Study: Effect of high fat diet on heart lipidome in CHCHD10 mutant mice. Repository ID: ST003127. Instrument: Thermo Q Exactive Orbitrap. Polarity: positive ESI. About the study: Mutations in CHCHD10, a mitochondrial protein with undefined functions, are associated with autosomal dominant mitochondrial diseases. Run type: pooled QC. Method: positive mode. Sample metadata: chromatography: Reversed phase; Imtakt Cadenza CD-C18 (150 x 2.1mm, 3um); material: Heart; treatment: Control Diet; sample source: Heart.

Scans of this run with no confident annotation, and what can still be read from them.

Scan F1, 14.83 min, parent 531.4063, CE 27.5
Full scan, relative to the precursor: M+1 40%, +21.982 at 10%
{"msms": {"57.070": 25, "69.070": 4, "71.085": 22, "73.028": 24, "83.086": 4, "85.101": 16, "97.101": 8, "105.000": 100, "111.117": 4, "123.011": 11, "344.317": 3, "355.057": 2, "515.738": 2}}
[M+H]+ of C30H58O5S; probably CCCCCCCCCCCCOC(=O)CCSCCC(=O)OCCCCCCC(O)CCCCC or a near isomer. Likely class: Carboxylic acids and derivatives.
Structure candidates for C30H58O5S [M+H]+, most likely first: Didodecyl 3,3'-sulphinylbispropionate, CCCCCCCCCCCCOC(=O)CC[S+]([O-])CCC(=O)OCCCCCCCCCCCC: 0.30 | CCCCCCCCCCCCOC(=O)CCSCCC(=O)OCCCCCCC(O)CCCCC: 0.05 | CCCCCCCCCCCCOC(=O)CCSCC(O)C(=O)OCCCCCCCCCCCC: 0.04 | CC(C)CCCCCCCCCOC(=O)CC[S+]([O-])CCC(=O)OCCCCCCCCCC(C)C (in silico): 0.03 | CCCCCCCCCCCCOC(=O)CCSCCC(=O)OCCCCCCCCCCCCO (in silico): 0.03 | other: 0.55
Peak formulas, by exact mass: 123.011 = C3H7O3S+ | 105.000 = C3H5O2S+ | 97.101 = C7H13+ | 85.101 = C6H13+ | 73.028 = C3H5O2+ | 71.085 = C5H11+ | 69.070 = C5H9+ | 57.070 = C4H9+

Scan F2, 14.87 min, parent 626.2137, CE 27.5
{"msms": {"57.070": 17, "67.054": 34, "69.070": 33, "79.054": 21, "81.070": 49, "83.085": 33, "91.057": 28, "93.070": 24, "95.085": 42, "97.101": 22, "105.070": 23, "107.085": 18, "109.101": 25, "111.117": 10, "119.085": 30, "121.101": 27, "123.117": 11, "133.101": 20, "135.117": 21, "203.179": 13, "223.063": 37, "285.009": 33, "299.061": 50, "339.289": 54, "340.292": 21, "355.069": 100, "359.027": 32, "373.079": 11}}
Reads as siloxane background ion. A better scan would help confirm this. The spectrum may be mixed.

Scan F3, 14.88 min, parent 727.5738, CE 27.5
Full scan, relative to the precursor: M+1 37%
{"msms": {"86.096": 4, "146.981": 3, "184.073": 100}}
Ion C41H80N2O6P+, likely [M+H]+ of C41H79N2O6P; structure open.
Peak formulas, by exact mass: 86.096 = C5H12N+

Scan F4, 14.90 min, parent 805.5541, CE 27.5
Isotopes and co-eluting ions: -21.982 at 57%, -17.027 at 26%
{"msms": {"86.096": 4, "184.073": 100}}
Lipid PC 38:7 (C46H78NO8P, [M+H]+); chains and positions are not fixed. What was isolated is the M+1 isotope of that ion.

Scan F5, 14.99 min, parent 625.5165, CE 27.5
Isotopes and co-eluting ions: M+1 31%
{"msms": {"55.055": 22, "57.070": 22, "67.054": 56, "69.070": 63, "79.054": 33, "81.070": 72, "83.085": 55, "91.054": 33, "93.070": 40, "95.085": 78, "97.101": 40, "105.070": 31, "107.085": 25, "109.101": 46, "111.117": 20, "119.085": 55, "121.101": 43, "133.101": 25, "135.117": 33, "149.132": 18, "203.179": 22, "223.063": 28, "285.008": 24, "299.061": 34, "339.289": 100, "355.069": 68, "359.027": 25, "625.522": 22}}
Ion C41H69O4+, likely [M+H-H2O]+ of C41H70O5; structure open. Likely class: Glycerolipids. A better scan would help confirm this.
Peak formulas, by exact mass: 625.522 = precursor | 339.289 = C21H39O3+ | 203.179 = C15H23+ | 149.132 = C11H17+ | 135.117 = C10H15+ | 133.101 = C10H13+ | 121.101 = C9H13+ | 119.085 = C9H11+ | 111.117 = C8H15+ | 109.101 = C8H13+ | 107.085 = C8H11+ | 105.070 = C8H9+ | 97.101 = C7H13+ | 95.085 = C7H11+ | 93.070 = C7H9+ | 91.054 = C7H7+ | 83.085 = C6H11+ | 81.070 = C6H9+ | 79.054 = C6H7+ | 69.070 = C5H9+ | 67.054 = C5H7+ | 57.070 = C4H9+ | 55.055 = C4H7+

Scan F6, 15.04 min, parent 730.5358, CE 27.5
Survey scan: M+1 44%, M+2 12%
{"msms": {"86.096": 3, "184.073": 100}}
Ion C40H77NO8P+, likely [M+H]+ of C40H76NO8P; structure open. Likely class: Glycerophospholipids.

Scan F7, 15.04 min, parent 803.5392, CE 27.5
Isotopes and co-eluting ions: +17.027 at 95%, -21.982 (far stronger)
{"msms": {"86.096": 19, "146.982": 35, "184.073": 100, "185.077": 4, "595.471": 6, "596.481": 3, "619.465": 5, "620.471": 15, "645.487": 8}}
Tentative composition C44H78NNaO8P+. Likely class: Glycerophospholipids. What was isolated is the M+1 isotope of that ion.

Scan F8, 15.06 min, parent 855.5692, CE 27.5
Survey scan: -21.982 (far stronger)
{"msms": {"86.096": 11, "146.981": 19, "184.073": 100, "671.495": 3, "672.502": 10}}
The ion is C48H82NNaO8P+. Likely class: Glycerophospholipids. What was isolated is the M+1 isotope of that ion.
